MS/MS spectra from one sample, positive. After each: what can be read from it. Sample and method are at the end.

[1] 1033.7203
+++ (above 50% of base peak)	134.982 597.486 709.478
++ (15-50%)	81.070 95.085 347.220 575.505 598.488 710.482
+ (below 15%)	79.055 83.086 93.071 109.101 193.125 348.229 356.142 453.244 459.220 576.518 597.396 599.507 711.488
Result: Low-mass fragments fit 109.101 C8H13+, 95.085 C7H11+, 81.070 C6H9+. tR 396 s.

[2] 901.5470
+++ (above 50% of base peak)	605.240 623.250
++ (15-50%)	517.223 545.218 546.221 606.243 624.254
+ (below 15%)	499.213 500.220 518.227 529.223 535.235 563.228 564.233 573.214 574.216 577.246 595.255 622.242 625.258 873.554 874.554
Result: Likely formula C55H72N4O7 ([M+H]+, ion C55H73N4O7+). (p = 0.89). tR 397 s.
Ranked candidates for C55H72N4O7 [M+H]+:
  C=Cc1c(C)c2cc3nc(c4c5[nH]c(cc6nc(cc1[nH]2)C(C=O)=C6CC)c(C)c5C(=O)C4(O)C(=O)OC)C(CCC(=O)OCC=C(C)CCCC(C)CCCC(C)CCCC(C)C)C3C: 25%
  not listed: 75%
Peak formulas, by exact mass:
  535.235 C32H31N4O4+
  545.218 C33H29N4O4+
  563.228 C33H31N4O5+
  573.214 C34H29N4O5+
  577.246 C34H33N4O5+
  595.255 C34H35N4O6+
  605.240 C35H33N4O6+
  623.250 C35H35N4O7+
  873.554 C54H73N4O6+

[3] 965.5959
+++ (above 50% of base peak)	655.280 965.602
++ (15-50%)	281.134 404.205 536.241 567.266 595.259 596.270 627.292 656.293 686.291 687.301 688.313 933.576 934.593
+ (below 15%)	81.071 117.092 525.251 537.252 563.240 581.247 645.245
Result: Low-mass fragments fit 81.071 C6H9+. tR 399 s.

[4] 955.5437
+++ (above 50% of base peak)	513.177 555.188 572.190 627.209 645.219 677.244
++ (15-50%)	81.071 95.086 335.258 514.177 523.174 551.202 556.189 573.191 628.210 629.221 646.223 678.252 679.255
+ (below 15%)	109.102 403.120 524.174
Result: Low-mass fragments fit 95.086 C7H11+, 81.071 C6H9+. tR 400 s.

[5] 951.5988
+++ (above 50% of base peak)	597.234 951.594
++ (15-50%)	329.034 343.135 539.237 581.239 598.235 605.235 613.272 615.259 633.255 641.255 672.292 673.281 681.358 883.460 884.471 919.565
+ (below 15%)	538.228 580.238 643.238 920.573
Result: No confident match or formula. tR 401 s.

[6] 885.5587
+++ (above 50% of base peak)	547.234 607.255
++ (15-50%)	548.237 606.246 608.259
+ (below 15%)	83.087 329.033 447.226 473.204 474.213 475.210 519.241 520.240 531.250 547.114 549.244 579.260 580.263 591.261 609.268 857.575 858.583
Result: Best ion formula, uncertain: C55H73N4O6+. A better scan would help confirm this. (p = 0.72). tR 401 s.
Ranked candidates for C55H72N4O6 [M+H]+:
  C=CC1=C(C)C2=NC1=CC1=NC(=C(CC)C1=CO)C=c1[nH]c3c(c1C)C(=O)C(C(=O)OC)C=3C1=NC(=C2)C(C)C1CCC(=O)OCC=C(C)CCCC(C)CCCC(C)CCCC(C)C: 27%
  C=CC1=C(C)C2=NC1=CC1=NC(=CC3=NC4=C(C5=NC(=C2)C(C)C5CCC(=O)OCC=C(C)CCCC(C)CCCC(C)CCCC(C)C)C(O)(C(=O)OC)C(=O)C4=C3C)C(CC)=C1C: 5%
  not listed: 68%
Peak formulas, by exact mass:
  475.210 C29H31O6+
  519.241 C32H31N4O3+
  547.234 C33H31N4O4+
  579.260 C34H35N4O5+
  591.261 C35H35N4O5+
  606.246 C35H34N4O6+•
  607.255 C35H35N4O6+
  609.268 C35H37N4O6+

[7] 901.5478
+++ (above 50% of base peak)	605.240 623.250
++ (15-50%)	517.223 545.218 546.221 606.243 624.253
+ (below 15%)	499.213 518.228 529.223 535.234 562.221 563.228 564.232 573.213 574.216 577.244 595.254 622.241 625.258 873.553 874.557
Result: Likely formula C55H72N4O7 ([M+H]+, ion C55H73N4O7+). (p = 0.89). tR 403 s.
Ranked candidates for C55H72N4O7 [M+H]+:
  C=Cc1c(C)c2cc3nc(c4c5[nH]c(cc6nc(cc1[nH]2)C(C=O)=C6CC)c(C)c5C(=O)C4(O)C(=O)OC)C(CCC(=O)OCC=C(C)CCCC(C)CCCC(C)CCCC(C)C)C3C: 25%
  not listed: 75%
Peak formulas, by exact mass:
  535.234 C32H31N4O4+
  545.218 C33H29N4O4+
  562.221 C35H32NO6+
  563.228 C33H31N4O5+
  573.213 C34H29N4O5+
  577.244 C34H33N4O5+
  595.254 C34H35N4O6+
  605.240 C35H33N4O6+
  623.250 C35H35N4O7+
  873.553 C54H73N4O6+

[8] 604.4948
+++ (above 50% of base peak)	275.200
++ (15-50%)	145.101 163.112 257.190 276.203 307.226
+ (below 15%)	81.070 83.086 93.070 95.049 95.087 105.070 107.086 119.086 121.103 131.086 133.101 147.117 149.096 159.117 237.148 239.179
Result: Best ion formula, uncertain: C37H66NO5+. A better scan would help confirm this. (p = 0.73). tR 403 s.
Peak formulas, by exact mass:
  81.070 C6H9+
  83.086 C6H11+
  93.070 C7H9+
  95.049 C6H7O+
  95.087 C7H11+
  105.070 C8H9+
  107.086 C8H11+
  119.086 C9H11+
  131.086 C10H11+
  133.101 C10H13+
  145.101 C11H13+
  147.117 C11H15+
  149.096 C10H13O+
  159.117 C12H15+
  163.112 C11H15O+
  237.148 C14H21O3+
  239.179 C18H23+
  257.190 C18H25O+
  275.200 C18H27O2+
  307.226 C19H31O3+

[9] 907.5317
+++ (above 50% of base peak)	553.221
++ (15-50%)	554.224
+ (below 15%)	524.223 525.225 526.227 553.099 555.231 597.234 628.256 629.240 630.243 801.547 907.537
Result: Best ion formula, uncertain: C55H72N4NaO6+. (p = 0.51). tR 404 s.
Ranked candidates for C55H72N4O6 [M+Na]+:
  Pheophytin-b, C=Cc1c(C)c2cc3nc(c4c5[nH]c(cc6nc(cc1[nH]2)C(C=O)=C6CC)c(C)c5C(=O)C4C(=O)OC)C(CCC(=O)OCC=C(C)CCCC(C)CCCC(C)CCCC(C)C)C3C: 13%
  not listed: 87%

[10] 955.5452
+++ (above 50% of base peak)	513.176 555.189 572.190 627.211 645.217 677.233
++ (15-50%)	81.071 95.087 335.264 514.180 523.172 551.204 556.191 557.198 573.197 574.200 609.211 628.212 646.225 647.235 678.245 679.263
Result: Low-mass fragments fit 81.071 C6H9+. tR 406 s.

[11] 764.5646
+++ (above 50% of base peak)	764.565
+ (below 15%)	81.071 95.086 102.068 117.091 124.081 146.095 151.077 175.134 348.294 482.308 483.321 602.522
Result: Probably HexCer 36:2;O3, C42H79NO9, as [M+Na]+. A better scan would help confirm this. (p = 0.80). tR 407 s.
Peak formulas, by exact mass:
  81.071 C6H9+
  95.086 C7H11+
  117.091 C6H13O2+
  175.134 C9H19O3+
  482.308 C24H45NNaO7+
  483.321 C26H45NO7+•
  764.565 C42H79NNaO9+ (precursor)

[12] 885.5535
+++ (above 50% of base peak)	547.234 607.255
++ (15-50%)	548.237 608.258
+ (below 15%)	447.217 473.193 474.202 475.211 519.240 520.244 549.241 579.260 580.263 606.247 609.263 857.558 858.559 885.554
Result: Likely formula C55H72N4O6 ([M+H]+, ion C55H73N4O6+). (p = 0.89). tR 407 s.
Ranked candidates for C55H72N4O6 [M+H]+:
  C=CC1=C(C)C2=NC1=CC1=NC(=C(CC)C1=CO)C=c1[nH]c3c(c1C)C(=O)C(C(=O)OC)C=3C1=NC(=C2)C(C)C1CCC(=O)OCC=C(C)CCCC(C)CCCC(C)CCCC(C)C: 30%
  C=CC1=C(C)C2=NC1=CC1=NC(=CC3=NC4=C(C5=NC(=C2)C(C)C5CCC(=O)OCC=C(C)CCCC(C)CCCC(C)CCCC(C)C)C(O)(C(=O)OC)C(=O)C4=C3C)C(CC)=C1C: 7%
  C=CC1=C2C=C3N=C(C=c4[nH]c5c(c4C)C(=O)C(C(=O)OC)C=5C4=NC(=CC(=N2)C1=CO)C(C)C4CCC(=O)OCC=C(C)CCCC(C)CCCC(C)CCCC(C)C)C(CC)=C3C: 4%
  not listed: 59%
Peak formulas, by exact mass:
  474.202 C27H28N3O5+
  519.240 C32H31N4O3+
  547.234 C33H31N4O4+
  579.260 C34H35N4O5+
  606.247 C35H34N4O6+•
  607.255 C35H35N4O6+
  857.558 C54H73N4O5+
  885.554 C55H73N4O6+ (precursor)

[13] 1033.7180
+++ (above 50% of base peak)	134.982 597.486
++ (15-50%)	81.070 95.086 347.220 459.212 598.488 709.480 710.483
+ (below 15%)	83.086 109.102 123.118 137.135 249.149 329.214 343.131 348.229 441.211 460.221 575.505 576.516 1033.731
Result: Low-mass fragments fit 95.086 C7H11+, 81.070 C6H9+. tR 408 s.

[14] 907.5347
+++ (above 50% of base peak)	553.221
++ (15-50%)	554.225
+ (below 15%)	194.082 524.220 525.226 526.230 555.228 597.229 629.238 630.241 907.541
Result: Best ion formula, uncertain: C55H72N4NaO6+. (p = 0.51). tR 409 s.
Ranked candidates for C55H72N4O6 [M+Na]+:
  Pheophytin-b, C=Cc1c(C)c2cc3nc(c4c5[nH]c(cc6nc(cc1[nH]2)C(C=O)=C6CC)c(C)c5C(=O)C4C(=O)OC)C(CCC(=O)OCC=C(C)CCCC(C)CCCC(C)CCCC(C)C)C3C: 13%
  not listed: 87%

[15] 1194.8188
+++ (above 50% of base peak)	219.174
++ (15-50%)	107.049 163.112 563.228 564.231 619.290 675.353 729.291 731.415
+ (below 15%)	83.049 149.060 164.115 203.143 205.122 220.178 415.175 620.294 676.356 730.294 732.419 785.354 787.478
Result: Likely Antioxidant 1010, CC(C)(C)c1cc(CCC(=O)OCC(COC(=O)CCc2cc(C(C)(C)C)c(O)c(C(C)(C)C)c2)(COC(=O)CCc2cc(C(C)(C)C)c(O)c(C(C)(C)C)c2)COC(=O)CCc2cc(C(C)(C)C)c(O)c(C(C)(C)C)c2)cc(C(C)(C)C)c1O (C73H108O12, [M+NH4]+). (p = 0.84). tR 409 s.
Ranked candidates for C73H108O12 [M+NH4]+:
  Antioxidant 1010, CC(C)(C)c1cc(CCC(=O)OCC(COC(=O)CCc2cc(C(C)(C)C)c(O)c(C(C)(C)C)c2)(COC(=O)CCc2cc(C(C)(C)C)c(O)c(C(C)(C)C)c2)COC(=O)CCc2cc(C(C)(C)C)c(O)c(C(C)(C)C)c2)cc(C(C)(C)C)c1O: 84%
  not listed: 16%
Peak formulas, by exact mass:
  83.049 C5H7O+
  107.049 C7H7O+ hydroxybenzyl
  149.060 C9H9O2+
  163.112 C11H15O+
  203.143 C14H19O+
  205.122 C13H17O2+
  219.174 C15H23O+
  415.175 C23H27O7+
  675.353 C40H51O9+
  729.291 C41H45O12+
  731.415 C44H59O9+
  785.354 C45H53O12+
  787.478 C48H67O9+

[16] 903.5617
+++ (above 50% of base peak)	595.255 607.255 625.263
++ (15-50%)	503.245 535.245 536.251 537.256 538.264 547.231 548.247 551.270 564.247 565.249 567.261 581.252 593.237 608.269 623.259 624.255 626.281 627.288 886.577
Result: Best ion formula, uncertain: C55H75N4O7+. (p = 0.58). tR 410 s.
Peak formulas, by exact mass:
  535.245 C30H35N2O7+
  536.251 C30H36N2O7+•
  538.264 C37H34N2O2+•
  547.231 C30H33N3O7+•
  551.270 C35H37NO5+•
  564.247 C34H34N3O5+
  565.249 C35H35NO6+•
  567.261 C33H35N4O5+
  581.252 C36H37O7+
  593.237 C34H33N4O6+
  595.255 C34H35N4O6+
  607.255 C35H35N4O6+
  624.255 C35H36N4O7+•
  625.263 C35H37N4O7+

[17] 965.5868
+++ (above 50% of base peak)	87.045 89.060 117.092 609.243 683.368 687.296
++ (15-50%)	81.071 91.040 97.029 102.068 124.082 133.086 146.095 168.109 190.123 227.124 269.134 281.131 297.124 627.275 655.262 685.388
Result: Low-mass fragments fit 133.086 C6H13O3+, 117.092 C6H13O2+, 97.029 C5H5O2+, 91.040 C3H7O3+, 89.060 C4H9O2+, 81.071 C6H9+. Commonly read as 133.086 (polyethylene glycol unit), 89.060 (polyethylene glycol unit), though other structures fit. tR 412 s.

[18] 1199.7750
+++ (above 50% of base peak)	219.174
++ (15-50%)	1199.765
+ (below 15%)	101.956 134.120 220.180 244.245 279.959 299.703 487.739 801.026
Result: Tentatively Antioxidant 1010, CC(C)(C)c1cc(CCC(=O)OCC(COC(=O)CCc2cc(C(C)(C)C)c(O)c(C(C)(C)C)c2)(COC(=O)CCc2cc(C(C)(C)C)c(O)c(C(C)(C)C)c2)COC(=O)CCc2cc(C(C)(C)C)c(O)c(C(C)(C)C)c2)cc(C(C)(C)C)c1O (C73H108O12, [M+Na]+). (p = 0.61). tR 416 s.
Ranked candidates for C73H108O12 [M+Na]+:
  Antioxidant 1010, CC(C)(C)c1cc(CCC(=O)OCC(COC(=O)CCc2cc(C(C)(C)C)c(O)c(C(C)(C)C)c2)(COC(=O)CCc2cc(C(C)(C)C)c(O)c(C(C)(C)C)c2)COC(=O)CCc2cc(C(C)(C)C)c(O)c(C(C)(C)C)c2)cc(C(C)(C)C)c1O: 61%
  not listed: 39%
Peak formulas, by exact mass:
  219.174 C15H23O+
  1199.765 C73H108NaO12+ (precursor)

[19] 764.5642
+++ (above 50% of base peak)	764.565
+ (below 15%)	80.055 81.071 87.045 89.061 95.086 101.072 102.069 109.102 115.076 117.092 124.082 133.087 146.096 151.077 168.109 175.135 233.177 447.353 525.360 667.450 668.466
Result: Best ion formula, uncertain: C42H79NNaO9+. A better scan would help confirm this. tR 419 s.

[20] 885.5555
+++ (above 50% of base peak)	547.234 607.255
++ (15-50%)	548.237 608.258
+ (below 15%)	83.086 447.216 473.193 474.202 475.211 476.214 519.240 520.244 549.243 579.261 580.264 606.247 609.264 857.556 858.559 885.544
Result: Likely formula C55H72N4O6 ([M+H]+, ion C55H73N4O6+). (p = 0.88). tR 420 s.
Ranked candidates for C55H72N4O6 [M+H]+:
  C=CC1=C(C)C2=NC1=CC1=NC(=C(CC)C1=CO)C=c1[nH]c3c(c1C)C(=O)C(C(=O)OC)C=3C1=NC(=C2)C(C)C1CCC(=O)OCC=C(C)CCCC(C)CCCC(C)CCCC(C)C: 30%
  C=CC1=C(C)C2=NC1=CC1=NC(=CC3=NC4=C(C5=NC(=C2)C(C)C5CCC(=O)OCC=C(C)CCCC(C)CCCC(C)CCCC(C)C)C(O)(C(=O)OC)C(=O)C4=C3C)C(CC)=C1C: 7%
  C=CC1=C2C=C3N=C(C=c4[nH]c5c(c4C)C(=O)C(C(=O)OC)C=5C4=NC(=CC(=N2)C1=CO)C(C)C4CCC(=O)OCC=C(C)CCCC(C)CCCC(C)CCCC(C)C)C(CC)=C3C: 4%
  not listed: 59%
Peak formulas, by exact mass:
  474.202 C27H28N3O5+
  519.240 C32H31N4O3+
  547.234 C33H31N4O4+
  579.261 C34H35N4O5+
  606.247 C35H34N4O6+•
  607.255 C35H35N4O6+
  885.544 C55H73N4O6+ (precursor)

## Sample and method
Species: Zea mays with Bacillus subtilis
MS platform: Q-Exactive
Preparation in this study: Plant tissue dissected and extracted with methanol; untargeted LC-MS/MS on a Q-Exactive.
Material: corn plant tissue
Extract: methanol
Treatment: Bacillus subtilis inoculation
Study: Corn-Bacillus Interaction V
MassIVE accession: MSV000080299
